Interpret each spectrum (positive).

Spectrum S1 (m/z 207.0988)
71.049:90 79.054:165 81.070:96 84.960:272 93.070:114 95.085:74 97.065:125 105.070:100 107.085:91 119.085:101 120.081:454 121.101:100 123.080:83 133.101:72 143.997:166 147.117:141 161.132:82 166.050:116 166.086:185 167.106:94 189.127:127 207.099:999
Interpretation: Low-mass fragments fit 123.080 C8H11O+, 107.085 C8H11+, 97.065 C6H9O+, 95.085 C7H11+, 93.070 C7H9+, 81.070 C6H9+, 79.054 C6H7+, 71.049 C4H7O+. No confident formula. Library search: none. It comes off at 27 s.

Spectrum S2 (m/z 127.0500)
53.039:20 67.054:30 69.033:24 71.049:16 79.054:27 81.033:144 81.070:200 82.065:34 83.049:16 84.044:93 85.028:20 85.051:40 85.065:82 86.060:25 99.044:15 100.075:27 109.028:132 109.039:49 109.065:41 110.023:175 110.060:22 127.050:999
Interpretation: Ion C5H7N2O2+, likely [M+H]+ of C5H6N2O2; structure open. It comes off at 28 s.

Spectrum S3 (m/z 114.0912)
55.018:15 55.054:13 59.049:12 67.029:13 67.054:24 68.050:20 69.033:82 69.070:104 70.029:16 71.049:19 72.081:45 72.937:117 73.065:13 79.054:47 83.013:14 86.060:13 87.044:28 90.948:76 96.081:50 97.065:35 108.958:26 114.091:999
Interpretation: Ion C6H12NO+, likely [M+H]+ of C6H11NO; structure open. It comes off at 28 s.
Peaks:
- 55.018: C3H3O+ (loss of C3H9N)
- 55.054: C4H7+ (loss of C2H5NO)
- 59.049: C3H7O+ (loss of C3H5N)
- 67.054: C5H7+ (loss of CH5NO)
- 68.050: C4H6N+ (loss of C2H6O)
- 69.033: C4H5O+ (loss of C2H7N)
- 69.070: C5H9+ (loss of CH3NO)
- 70.029: C3H4NO+ (loss of C3H8)
- 71.049: C4H7O+ (loss of C2H5N)
- 72.081: C4H10N+ (loss of C2H2O)
- 73.065: C4H9O+ (loss of C2H3N)
- 79.054: C6H7+ (loss of H2O + NH3)
- 86.060: C4H8NO+ (loss of C2H4)
- 96.081: C6H10N+ (loss of H2O)
- 97.065: C6H9O+ (loss of NH3)
- 114.091: C6H12NO+ (precursor)
Structure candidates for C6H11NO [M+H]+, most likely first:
- Caprolactam, OC1=NCCCCC1, p=0.26
- 3-iminohexan-2-one, CCCC(=N)C(C)=O, p=0.05
- other, p=0.69

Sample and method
Species: Alternaria
Mass spectrometer: Q Exactive
Preparation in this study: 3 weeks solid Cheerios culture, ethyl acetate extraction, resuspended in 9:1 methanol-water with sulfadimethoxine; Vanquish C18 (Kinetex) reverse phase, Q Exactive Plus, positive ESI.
Material: fungal culture extract
Extract: ethyl acetate
Method: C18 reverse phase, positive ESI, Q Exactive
Time: 3 weeks
Title: Chemical and Genetic Fungal Diversity
